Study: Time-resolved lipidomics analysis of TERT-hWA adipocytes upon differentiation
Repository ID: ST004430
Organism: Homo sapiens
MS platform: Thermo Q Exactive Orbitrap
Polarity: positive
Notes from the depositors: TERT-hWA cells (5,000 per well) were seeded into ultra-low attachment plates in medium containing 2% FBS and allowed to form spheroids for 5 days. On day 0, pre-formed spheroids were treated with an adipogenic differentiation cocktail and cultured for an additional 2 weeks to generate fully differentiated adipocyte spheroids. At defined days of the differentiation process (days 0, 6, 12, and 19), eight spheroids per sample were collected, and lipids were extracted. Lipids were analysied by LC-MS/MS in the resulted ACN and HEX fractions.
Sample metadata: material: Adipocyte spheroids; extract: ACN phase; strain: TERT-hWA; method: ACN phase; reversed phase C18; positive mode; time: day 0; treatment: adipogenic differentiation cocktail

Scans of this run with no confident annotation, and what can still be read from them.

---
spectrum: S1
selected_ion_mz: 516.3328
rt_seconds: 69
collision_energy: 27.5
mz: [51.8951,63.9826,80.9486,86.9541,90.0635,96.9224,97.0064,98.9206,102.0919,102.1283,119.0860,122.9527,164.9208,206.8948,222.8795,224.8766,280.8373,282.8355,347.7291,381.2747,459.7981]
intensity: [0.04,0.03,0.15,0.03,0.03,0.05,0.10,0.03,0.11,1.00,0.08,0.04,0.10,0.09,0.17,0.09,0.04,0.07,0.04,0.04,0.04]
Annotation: Small ions: 119.0860 C9H11+, 102.1283 C6H16N+, 102.0919 C5H12NO+. Ranked ion formulas (unconfirmed): C30H46NO6+ 0.12.

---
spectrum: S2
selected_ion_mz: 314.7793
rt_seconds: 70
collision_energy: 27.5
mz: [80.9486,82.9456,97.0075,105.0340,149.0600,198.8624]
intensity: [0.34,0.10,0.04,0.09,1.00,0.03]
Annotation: Reads as inorganic or metal-containing ion. The spectrum may be mixed.

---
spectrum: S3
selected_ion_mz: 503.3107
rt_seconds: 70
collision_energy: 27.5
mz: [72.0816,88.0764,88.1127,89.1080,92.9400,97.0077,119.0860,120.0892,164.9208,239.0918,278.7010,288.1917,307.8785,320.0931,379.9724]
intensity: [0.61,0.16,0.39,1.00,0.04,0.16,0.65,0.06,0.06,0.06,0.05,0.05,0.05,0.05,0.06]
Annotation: Small ions: 119.0860 C9H11+, 89.1080 C4H13N2+, 88.1127 C5H14N+, 88.0764 C4H10NO+.

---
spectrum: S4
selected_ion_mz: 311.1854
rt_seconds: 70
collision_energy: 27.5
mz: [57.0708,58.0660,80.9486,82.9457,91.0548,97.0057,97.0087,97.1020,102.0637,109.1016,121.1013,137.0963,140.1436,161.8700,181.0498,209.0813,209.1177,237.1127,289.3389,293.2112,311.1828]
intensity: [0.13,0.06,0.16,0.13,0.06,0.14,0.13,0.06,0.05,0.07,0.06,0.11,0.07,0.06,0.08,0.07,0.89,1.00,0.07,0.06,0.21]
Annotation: Likely formula C17H26O5 ([M+H]+, ion C17H27O5+). This scan alone may not settle the call.
Peak assignments: 57.0708 C4H9+ | 91.0548 C7H7+ | 97.1020 C7H13+ | 109.1016 C8H13+ | 121.1013 C9H13+ | 137.0963 C9H13O+ | 181.0498 C9H9O4+ | 209.0813 C11H13O4+ | 209.1177 C12H17O3+ | 237.1127 C13H17O4+ loss of C4H10O | 311.1828 C17H27O5+ (precursor)

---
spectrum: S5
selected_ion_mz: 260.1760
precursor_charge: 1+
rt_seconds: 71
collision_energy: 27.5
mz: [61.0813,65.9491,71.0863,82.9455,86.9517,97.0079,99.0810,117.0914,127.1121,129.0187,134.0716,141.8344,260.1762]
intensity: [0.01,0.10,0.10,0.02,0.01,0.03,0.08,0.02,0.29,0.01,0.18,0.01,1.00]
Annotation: Small ions: 134.0716 C7H8N3+, 127.1121 C8H15O+, 99.0810 C6H11O+.

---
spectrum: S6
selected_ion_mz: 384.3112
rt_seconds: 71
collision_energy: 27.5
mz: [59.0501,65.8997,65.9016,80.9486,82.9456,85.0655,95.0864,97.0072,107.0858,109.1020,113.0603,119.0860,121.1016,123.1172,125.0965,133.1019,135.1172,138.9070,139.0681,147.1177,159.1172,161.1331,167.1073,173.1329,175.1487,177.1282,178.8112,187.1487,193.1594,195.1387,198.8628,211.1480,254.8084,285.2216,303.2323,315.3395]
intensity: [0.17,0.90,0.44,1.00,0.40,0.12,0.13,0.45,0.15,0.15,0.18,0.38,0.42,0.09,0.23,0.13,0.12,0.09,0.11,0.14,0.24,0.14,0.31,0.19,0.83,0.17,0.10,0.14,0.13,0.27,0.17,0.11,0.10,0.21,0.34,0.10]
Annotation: Small ions: 173.1329 C13H17+, 167.1073 C10H15O2+, 161.1331 C12H17+, 159.1172 C12H15+, 147.1177 C11H15+, 135.1172 C10H15+, 133.1019 C10H13+, 125.0965 C8H13O+, 123.1172 C9H15+, 121.1016 C9H13+, 119.0860 C9H11+, 113.0603 C6H9O2+, 107.0858 C8H11+.

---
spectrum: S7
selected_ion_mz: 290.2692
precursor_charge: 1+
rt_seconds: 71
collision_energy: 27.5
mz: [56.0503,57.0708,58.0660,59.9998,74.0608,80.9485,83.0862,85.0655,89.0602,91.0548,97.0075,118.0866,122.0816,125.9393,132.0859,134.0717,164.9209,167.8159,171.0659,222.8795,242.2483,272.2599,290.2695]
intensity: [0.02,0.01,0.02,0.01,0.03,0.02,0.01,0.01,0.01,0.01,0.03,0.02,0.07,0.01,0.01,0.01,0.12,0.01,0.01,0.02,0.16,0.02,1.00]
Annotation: Likely formula C16H36NO3 ([M]+, ion C16H36NO3+).
Peak assignments: 56.0503 C3H6N+ | 57.0708 C4H9+ | 58.0660 C3H8N+ | 74.0608 C3H8NO+ | 83.0862 C6H11+ | 85.0655 C5H9O+ | 91.0548 C7H7+ | 118.0866 C5H12NO2+ | 122.0816 C4H12NO3+ | 242.2483 C15H32NO+ loss of CH4O2 | 272.2599 C16H34NO2+ loss of H2O | 290.2695 C16H36NO3+ (precursor)
Possible structures for C16H36NO3 [M]+ (probability): dodecyl-hydroxy-bis(2-hydroxyethyl)azanium, CCCCCCCCCCCC[N+](O)(CCO)CCO: 47% | CCCCCCCCCCCC[N+](CO)(CO)CCO (in silico): 5% | none of these: 48%

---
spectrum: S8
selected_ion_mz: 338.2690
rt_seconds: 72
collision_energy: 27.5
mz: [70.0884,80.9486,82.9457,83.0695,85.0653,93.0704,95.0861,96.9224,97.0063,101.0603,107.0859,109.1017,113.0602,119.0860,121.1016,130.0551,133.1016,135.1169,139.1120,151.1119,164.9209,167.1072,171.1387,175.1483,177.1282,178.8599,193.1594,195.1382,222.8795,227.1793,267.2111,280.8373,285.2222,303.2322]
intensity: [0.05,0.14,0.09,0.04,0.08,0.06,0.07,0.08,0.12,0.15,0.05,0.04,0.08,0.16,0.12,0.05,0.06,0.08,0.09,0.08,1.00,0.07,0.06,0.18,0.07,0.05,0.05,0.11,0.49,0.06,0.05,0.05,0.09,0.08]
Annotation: Ion formula C20H36NO3+; adduct and structure open. Another ion of the same compound would help confirm this. Some main peaks are unassigned, so the spectrum may be mixed. The spectrum may be mixed.

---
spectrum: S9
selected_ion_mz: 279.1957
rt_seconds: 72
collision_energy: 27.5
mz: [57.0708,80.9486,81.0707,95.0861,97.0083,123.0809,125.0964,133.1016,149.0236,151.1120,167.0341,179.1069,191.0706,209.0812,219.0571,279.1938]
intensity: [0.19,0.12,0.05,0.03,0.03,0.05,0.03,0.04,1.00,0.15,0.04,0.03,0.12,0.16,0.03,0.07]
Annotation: Ion formula C17H27O3+; adduct and structure open. The spectrum may be mixed.

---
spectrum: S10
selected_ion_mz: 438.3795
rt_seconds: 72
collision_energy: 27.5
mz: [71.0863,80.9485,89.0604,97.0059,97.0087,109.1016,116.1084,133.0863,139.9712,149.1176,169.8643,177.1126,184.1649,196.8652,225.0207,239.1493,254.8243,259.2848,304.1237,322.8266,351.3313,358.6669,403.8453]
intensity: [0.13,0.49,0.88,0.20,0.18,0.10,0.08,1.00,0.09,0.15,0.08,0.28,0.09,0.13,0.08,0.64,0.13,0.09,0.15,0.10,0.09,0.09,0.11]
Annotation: Likely formula C23H48O6 ([M+NH4]+, ion C23H52NO6+). This scan alone may not settle the call. The spectrum may be mixed.
Peak assignments: 71.0863 C5H11+ | 109.1016 C8H13+ | 149.1176 C7H17O3+ | 239.1493 C10H23O6+
Possible structures for C23H48O6 [M+NH4]+ (probability): 2-[2-[2-[2-(2-tridecoxyethoxy)ethoxy]ethoxy]ethoxy]ethanol, CCCCCCCCCCCCCOCCOCCOCCOCCOCCO: 19% | CCCCCCCCCCCC(C)OCCOCCOCCOCCOCCO (in silico): 6% | none of these: 75%

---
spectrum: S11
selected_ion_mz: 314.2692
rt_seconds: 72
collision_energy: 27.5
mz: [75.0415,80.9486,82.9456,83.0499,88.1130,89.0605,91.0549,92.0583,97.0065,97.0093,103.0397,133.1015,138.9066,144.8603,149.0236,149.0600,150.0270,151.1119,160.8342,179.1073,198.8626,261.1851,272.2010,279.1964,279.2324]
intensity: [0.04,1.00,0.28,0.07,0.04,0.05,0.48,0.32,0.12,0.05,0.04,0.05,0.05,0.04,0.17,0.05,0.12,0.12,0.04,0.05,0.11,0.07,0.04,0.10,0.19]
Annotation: Best ion formula, uncertain: C18H36NO3+. Some main peaks are unassigned, so the spectrum may be mixed. The spectrum may be mixed.

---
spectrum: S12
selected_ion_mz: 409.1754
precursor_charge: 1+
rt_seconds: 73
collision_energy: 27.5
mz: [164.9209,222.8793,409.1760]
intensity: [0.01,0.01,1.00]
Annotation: Best ion formula, uncertain: C21H26N2NaO5+. Another ion of the same compound would help confirm this.

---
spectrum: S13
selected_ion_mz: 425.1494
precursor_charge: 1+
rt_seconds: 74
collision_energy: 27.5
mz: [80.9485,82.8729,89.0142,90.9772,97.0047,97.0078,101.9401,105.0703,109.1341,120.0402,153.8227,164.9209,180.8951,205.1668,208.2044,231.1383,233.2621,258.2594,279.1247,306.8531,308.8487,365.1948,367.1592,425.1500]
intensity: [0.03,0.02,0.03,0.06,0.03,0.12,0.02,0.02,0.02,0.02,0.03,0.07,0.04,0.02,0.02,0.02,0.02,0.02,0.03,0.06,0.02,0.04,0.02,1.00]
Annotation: Best ion formula, uncertain: C21H26KN2O5+. Another ion of the same compound would help confirm this.

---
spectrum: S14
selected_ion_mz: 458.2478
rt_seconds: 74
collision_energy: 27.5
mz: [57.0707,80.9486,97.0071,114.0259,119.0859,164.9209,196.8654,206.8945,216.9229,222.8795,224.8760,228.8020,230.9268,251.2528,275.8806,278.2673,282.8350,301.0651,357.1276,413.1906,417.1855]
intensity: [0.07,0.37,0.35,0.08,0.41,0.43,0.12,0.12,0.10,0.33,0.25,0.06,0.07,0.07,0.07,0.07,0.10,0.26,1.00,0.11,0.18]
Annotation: Precursor loses C2H7N to 413.1906. Small ions: 119.0859 C9H11+.

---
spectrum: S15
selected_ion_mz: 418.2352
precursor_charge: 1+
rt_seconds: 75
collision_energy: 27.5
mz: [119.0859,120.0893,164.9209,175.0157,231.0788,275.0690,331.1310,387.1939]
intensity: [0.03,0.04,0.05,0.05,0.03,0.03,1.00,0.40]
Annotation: Precursor loses CH5N to 387.1939. Ranked ion formulas (unconfirmed): C20H37NO6P+ 0.37.
